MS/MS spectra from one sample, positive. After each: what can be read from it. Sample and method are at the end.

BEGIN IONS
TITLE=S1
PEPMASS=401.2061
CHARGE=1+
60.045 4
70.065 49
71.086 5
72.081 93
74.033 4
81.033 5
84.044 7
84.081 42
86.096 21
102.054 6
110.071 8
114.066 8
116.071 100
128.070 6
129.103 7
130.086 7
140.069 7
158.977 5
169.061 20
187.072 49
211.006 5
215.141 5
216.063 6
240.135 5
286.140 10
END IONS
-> By mass alone: 129.103 C6H13N2O+, 116.071 C5H10NO2+, 110.071 C5H8N3+, 102.054 C4H8NO2+, 86.096 C5H12N+, 84.081 C5H10N+, 84.044 C4H6NO+, 72.081 C4H10N+, 70.065 C4H8N+. Retention time: 1.1 min.

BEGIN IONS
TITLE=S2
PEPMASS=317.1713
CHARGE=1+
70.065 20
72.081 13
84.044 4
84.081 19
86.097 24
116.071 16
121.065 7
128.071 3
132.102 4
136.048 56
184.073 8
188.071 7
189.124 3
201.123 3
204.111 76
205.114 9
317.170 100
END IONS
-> Best ion formula, uncertain: C14H25N2O6+. (p = 0.50). Retention time: 1.0 min.
Annotated peaks: 70.065 = C4H8N+ | 72.081 = C4H10N+ | 84.044 = C4H6NO+ | 84.081 = C5H10N+ | 86.097 = C5H12N+ | 116.071 = C5H10NO2+ | 121.065 = C8H9O+ | 128.071 = C6H10NO2+ | 132.102 = C6H14NO2+ | 188.071 = C11H10NO2+ | 189.124 = C8H17N2O3+ | 201.123 = C9H17N2O3+ | 317.170 = C14H25N2O6+ precursor

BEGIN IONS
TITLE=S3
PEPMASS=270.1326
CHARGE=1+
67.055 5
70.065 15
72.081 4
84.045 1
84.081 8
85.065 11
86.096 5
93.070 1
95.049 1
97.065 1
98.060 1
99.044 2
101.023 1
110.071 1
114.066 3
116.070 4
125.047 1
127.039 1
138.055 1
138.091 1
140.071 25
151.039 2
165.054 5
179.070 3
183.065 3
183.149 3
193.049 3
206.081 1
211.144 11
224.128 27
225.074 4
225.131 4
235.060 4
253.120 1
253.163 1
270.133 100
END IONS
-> Best ion formula, uncertain: C11H21NNaO5+. Another ion of the same compound would help confirm this. (p = 0.75). Retention time: 1.0 min.
Annotated peaks: 67.055 = C5H7+ | 70.065 = C4H8N+ | 72.081 = C4H10N+ | 84.045 = C4H6NO+ | 84.081 = C5H10N+ | 85.065 = C5H9O+ | 86.096 = C5H12N+ | 93.070 = C7H9+ | 95.049 = C6H7O+ | 97.065 = C6H9O+ | 98.060 = C5H8NO+ | 99.044 = C5H7O2+ | 101.023 = C4H5O3+ | 116.070 = C5H10NO2+ | 127.039 = C6H7O3+ | 138.055 = C7H8NO2+ | 138.091 = C8H12NO+ | 140.071 = C7H10NO2+ | 151.039 = C8H7O3+ | 165.054 = C9H9O3+ | 179.070 = C10H11O3+ loss of CH10NNaO2 | 183.065 = C9H11O4+ loss of C2H10NNaO | 225.074 = C9H14NaO5+ loss of C2H7N | 270.133 = C11H21NNaO5+ precursor

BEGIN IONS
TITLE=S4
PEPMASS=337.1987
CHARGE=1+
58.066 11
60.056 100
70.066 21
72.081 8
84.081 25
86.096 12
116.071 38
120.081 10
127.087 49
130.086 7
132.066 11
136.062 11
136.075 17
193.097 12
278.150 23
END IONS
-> By mass alone: 132.066 C5H10NO3+, 120.081 C8H10N+, 116.071 C5H10NO2+, 86.096 C5H12N+, 84.081 C5H10N+, 72.081 C4H10N+, 70.066 C4H8N+, 58.066 C3H8N+. Retention time: 1.0 min.

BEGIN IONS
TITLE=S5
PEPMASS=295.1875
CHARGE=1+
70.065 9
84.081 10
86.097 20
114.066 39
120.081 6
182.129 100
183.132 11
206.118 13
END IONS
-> By mass alone: 120.081 C8H10N+, 86.097 C5H12N+, 84.081 C5H10N+, 70.065 C4H8N+. Retention time: 1.1 min.

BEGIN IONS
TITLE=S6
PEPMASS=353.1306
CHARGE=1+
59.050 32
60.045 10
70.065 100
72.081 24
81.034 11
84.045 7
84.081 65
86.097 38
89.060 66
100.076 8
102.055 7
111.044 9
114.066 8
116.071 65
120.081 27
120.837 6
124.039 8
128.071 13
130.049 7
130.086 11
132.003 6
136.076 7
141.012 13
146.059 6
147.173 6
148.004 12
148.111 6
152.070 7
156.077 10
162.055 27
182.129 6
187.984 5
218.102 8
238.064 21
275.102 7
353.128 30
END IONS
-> By mass alone: 148.111 C10H14N+, 130.049 C5H8NO3+, 128.071 C6H10NO2+, 120.081 C8H10N+, 116.071 C5H10NO2+, 114.066 C4H8N3O+, 102.055 C4H8NO2+, 89.060 C4H9O2+, 86.097 C5H12N+, 84.081 C5H10N+, 84.045 C4H6NO+, 81.034 C5H5O+, 72.081 C4H10N+, 70.065 C4H8N+, 60.045 C2H6NO+, 59.050 C3H7O+. Formula candidates: C20H21N2O2S+, score 0.21; C12H25N4O4S2+, score 0.08. Retention time: 1.1 min.

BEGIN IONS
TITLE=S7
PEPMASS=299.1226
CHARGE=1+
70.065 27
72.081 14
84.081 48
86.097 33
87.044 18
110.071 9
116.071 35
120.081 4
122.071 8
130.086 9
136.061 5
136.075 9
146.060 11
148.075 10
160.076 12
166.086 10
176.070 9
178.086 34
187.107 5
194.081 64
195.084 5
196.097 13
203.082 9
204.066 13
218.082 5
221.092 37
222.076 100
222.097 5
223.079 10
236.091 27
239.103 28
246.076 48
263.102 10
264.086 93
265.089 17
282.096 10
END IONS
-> Best ion formula, uncertain: C13H19N2O6+. (p = 0.74). Retention time: 1.0 min.
Annotated peaks: 70.065 = C4H8N+ | 72.081 = C4H10N+ | 84.081 = C5H10N+ | 86.097 = C5H12N+ | 87.044 = C4H7O2+ | 116.071 = C5H10NO2+ | 120.081 = C8H10N+ | 130.086 = C6H12NO2+ | 136.075 = C8H10NO+ | 146.060 = C9H8NO+ | 148.075 = C9H10NO+ | 160.076 = C10H10NO+ | 166.086 = C9H12NO2+ | 176.070 = C10H10NO2+ | 178.086 = C10H12NO2+ | 187.107 = C8H15N2O3+ | 194.081 = C10H12NO3+ | 196.097 = C10H14NO3+ | 203.082 = C11H11N2O2+ loss of C2H8O4 | 204.066 = C11H10NO3+ loss of C2H9NO3 | 218.082 = C12H12NO3+ loss of CH7NO3 | 221.092 = C11H13N2O3+ loss of C2H6O3 | 222.076 = C11H12NO4+ loss of C2H7NO2 | 236.091 = C12H14NO4+ loss of CH5NO2 | 239.103 = C11H15N2O4+ loss of C2H4O2 | 246.076 = C13H12NO4+ loss of 2 H2O + NH3 | 263.102 = C13H15N2O4+ loss of 2 H2O | 264.086 = C13H14NO5+ loss of H2O + NH3 | 282.096 = C13H16NO6+ loss of NH3
Possible structures for C13H15NO6 [M+NH4]+ (probability): O=C(O)CCc1cc(O)c2n(c1=O)C(C(=O)O)CCC2 (16%) | other (84%)

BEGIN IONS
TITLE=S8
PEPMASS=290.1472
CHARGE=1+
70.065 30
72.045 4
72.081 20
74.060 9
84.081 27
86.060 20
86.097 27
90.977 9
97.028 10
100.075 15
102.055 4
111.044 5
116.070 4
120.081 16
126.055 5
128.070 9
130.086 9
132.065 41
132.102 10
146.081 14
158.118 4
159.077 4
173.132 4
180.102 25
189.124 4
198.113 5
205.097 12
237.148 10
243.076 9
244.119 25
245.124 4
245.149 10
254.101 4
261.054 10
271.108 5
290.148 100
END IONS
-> Best ion formula, uncertain: C13H21N3NaO3+. Another ion of the same compound would help confirm this. (p = 0.73). Retention time: 1.1 min.
Annotated peaks: 70.065 = C4H8N+ | 72.045 = C3H6NO+ | 72.081 = C4H10N+ | 74.060 = C3H8NO+ | 84.081 = C5H10N+ | 86.060 = C4H8NO+ | 86.097 = C5H12N+ | 97.028 = C5H5O2+ | 100.075 = C5H10NO+ | 102.055 = C4H8NO2+ | 111.044 = C6H7O2+ | 116.070 = C5H10NO2+ | 120.081 = C8H10N+ | 126.055 = C6H8NO2+ | 128.070 = C6H10NO2+ | 130.086 = C6H12NO2+ | 132.065 = C5H10NO3+ | 132.102 = C6H14NO2+ | 146.081 = C6H12NO3+ | 158.118 = C8H16NO2+ | 159.077 = C6H11N2O3+ | 180.102 = C10H14NO2+ | 198.113 = C10H16NO3+ loss of C3H5N2Na | 205.097 = C11H13N2O2+ loss of C2H8NNaO | 237.148 = C12H19N3O2+• | 244.119 = C12H17N2NaO2+• | 245.149 = C12H20N3NaO+• | 290.148 = C13H21N3NaO3+ precursor

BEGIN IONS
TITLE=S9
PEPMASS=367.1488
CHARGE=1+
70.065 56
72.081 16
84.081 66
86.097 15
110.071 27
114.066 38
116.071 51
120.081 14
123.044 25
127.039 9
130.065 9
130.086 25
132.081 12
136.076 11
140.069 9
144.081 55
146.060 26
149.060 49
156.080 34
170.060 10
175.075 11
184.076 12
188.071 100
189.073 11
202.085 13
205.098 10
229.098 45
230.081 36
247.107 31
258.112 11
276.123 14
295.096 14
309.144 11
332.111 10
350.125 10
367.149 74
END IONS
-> [M+H]+ of C17H22N2O7; a weak lead is 1-beta-D-Glucopyranosyl-L-tryptophan, NC(Cc1cn(C2OC(CO)C(O)C(O)C2O)c2ccccc12)C(=O)O or something close to it. (p = 0.69). Retention time: 1.0 min.
Annotated peaks: 70.065 = C4H8N+ | 72.081 = C4H10N+ | 84.081 = C5H10N+ | 86.097 = C5H12N+ | 116.071 = C5H10NO2+ | 120.081 = C8H10N+ | 123.044 = C7H7O2+ | 127.039 = C6H7O3+ | 130.065 = C9H8N+ | 130.086 = C6H12NO2+ | 132.081 = C9H10N+ | 136.076 = C8H10NO+ | 144.081 = C10H10N+ | 146.060 = C9H8NO+ | 149.060 = C9H9O2+ | 156.080 = C11H10N+ | 170.060 = C11H8NO+ | 175.075 = C11H11O2+ | 184.076 = C12H10NO+ | 188.071 = C11H10NO2+ | 202.085 = C12H12NO2+ | 205.098 = C11H13N2O2+ | 229.098 = C13H13N2O2+ | 230.081 = C13H12NO3+ | 247.107 = C13H15N2O3+ | 258.112 = C15H16NO3+ | 276.123 = C15H18NO4+ loss of C2H5NO3 | 309.144 = C15H21N2O5+ loss of C2H2O2 | 332.111 = C17H18NO6+ loss of H2O + NH3 | 350.125 = C17H20NO7+ loss of NH3 | 367.149 = C17H23N2O7+ precursor
Possible structures for C17H22N2O7 [M+H]+ (probability): 1-beta-D-Glucopyranosyl-L-tryptophan, NC(Cc1cn(C2OC(CO)C(O)C(O)C2O)c2ccccc12)C(=O)O (20%) | Tryptophan 2-C-mannoside, NC(Cc1c(C2OC(CO)C(O)C(O)C2O)[nH]c2ccccc12)C(=O)O (7%) | other (73%)

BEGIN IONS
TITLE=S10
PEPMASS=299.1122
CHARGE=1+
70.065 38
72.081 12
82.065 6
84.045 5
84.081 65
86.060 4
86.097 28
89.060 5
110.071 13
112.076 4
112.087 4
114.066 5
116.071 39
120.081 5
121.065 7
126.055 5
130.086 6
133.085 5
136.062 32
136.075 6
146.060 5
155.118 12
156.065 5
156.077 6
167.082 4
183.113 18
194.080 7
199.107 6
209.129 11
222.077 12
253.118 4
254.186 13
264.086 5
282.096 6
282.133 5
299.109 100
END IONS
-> By mass alone: 120.081 C8H10N+, 116.071 C5H10NO2+, 112.076 C6H10NO+, 89.060 C4H9O2+, 86.097 C5H12N+, 86.060 C4H8NO+, 84.081 C5H10N+, 84.045 C4H6NO+, 82.065 C5H8N+, 72.081 C4H10N+, 70.065 C4H8N+. Retention time: 1.0 min.

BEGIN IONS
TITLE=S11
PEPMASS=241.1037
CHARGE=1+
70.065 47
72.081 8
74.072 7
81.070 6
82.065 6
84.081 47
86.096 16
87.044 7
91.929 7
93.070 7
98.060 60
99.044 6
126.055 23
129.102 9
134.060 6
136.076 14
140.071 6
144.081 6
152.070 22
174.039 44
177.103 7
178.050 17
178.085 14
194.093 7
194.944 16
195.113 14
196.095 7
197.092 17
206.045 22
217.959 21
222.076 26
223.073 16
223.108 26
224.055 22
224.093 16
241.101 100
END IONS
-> By mass alone: 87.044 C4H7O2+, 81.070 C6H9+, 74.072 C2H8N3+. Retention time: 1.0 min.

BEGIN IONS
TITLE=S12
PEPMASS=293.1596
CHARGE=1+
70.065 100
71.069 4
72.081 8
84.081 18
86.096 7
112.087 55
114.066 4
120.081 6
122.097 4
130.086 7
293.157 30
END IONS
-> Best ion formula, uncertain: C14H21N4O3+. (p = 0.58). Retention time: 1.0 min.
Annotated peaks: 70.065 = C4H8N+ | 72.081 = C4H10N+ | 84.081 = C5H10N+ | 86.096 = C5H12N+ | 112.087 = C5H10N3+ | 114.066 = C4H8N3O+ | 120.081 = C8H10N+ | 122.097 = C8H12N+ | 130.086 = C6H12NO2+

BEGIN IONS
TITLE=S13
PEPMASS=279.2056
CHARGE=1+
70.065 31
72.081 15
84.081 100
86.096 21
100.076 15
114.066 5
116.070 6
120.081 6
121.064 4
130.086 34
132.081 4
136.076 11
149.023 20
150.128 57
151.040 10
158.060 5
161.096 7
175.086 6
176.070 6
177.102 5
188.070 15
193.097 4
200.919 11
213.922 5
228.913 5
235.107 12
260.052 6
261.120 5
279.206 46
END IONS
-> Best ion formula, uncertain: C16H27N2O2+. (p = 0.54). Retention time: 1.0 min.
Annotated peaks: 70.065 = C4H8N+ | 72.081 = C4H10N+ | 84.081 = C5H10N+ | 86.096 = C5H12N+ | 100.076 = C5H10NO+ | 116.070 = C5H10NO2+ | 120.081 = C8H10N+ | 121.064 = C8H9O+ | 130.086 = C6H12NO2+ | 132.081 = C9H10N+ | 136.076 = C8H10NO+ | 150.128 = C10H16N+ | 161.096 = C11H13O+ | 177.102 = C10H13N2O+ | 193.097 = C10H13N2O2+ loss of C6H14 | 279.206 = C16H27N2O2+ precursor

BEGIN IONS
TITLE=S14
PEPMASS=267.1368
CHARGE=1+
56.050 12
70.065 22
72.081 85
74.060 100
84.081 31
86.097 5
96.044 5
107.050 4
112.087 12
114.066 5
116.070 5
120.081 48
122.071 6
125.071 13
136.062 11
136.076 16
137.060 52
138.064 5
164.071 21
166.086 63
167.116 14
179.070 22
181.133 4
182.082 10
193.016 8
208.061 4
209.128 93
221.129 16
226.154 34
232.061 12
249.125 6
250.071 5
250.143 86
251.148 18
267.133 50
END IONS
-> By mass alone: 120.081 C8H10N+, 116.070 C5H10NO2+, 86.097 C5H12N+, 84.081 C5H10N+, 74.060 C3H8NO+, 72.081 C4H10N+, 70.065 C4H8N+, 56.050 C3H6N+. Retention time: 1.0 min.

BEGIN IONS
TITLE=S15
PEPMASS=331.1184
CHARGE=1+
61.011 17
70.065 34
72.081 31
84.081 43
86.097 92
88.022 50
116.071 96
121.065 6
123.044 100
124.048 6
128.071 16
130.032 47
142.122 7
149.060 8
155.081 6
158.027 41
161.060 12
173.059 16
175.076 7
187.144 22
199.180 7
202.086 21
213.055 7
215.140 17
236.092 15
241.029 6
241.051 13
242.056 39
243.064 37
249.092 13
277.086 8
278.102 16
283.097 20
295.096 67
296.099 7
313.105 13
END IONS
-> By mass alone: 128.071 C6H10NO2+, 116.071 C5H10NO2+, 86.097 C5H12N+, 84.081 C5H10N+, 72.081 C4H10N+, 70.065 C4H8N+. Retention time: 1.0 min.

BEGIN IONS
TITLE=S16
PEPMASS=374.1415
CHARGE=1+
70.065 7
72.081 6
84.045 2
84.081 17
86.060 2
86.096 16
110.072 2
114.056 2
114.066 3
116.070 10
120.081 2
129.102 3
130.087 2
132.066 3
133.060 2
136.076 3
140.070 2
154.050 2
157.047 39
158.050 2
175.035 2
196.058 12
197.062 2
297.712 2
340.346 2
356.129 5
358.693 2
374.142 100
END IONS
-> By mass alone: 136.076 C8H10NO+, 132.066 C5H10NO3+, 130.087 C6H12NO2+, 116.070 C5H10NO2+, 86.096 C5H12N+, 86.060 C4H8NO+, 84.081 C5H10N+, 72.081 C4H10N+, 70.065 C4H8N+. Retention time: 1.1 min.

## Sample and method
Organism: Mus musculus
Mass spectrometer: Q Exactive
Preparation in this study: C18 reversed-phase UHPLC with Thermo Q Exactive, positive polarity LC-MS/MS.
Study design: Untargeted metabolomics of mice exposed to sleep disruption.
Strain: C57BL/6N
Method: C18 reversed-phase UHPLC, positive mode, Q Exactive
Treatment: sleep disruption (group not specified)
Data set: ONR MouseStudy
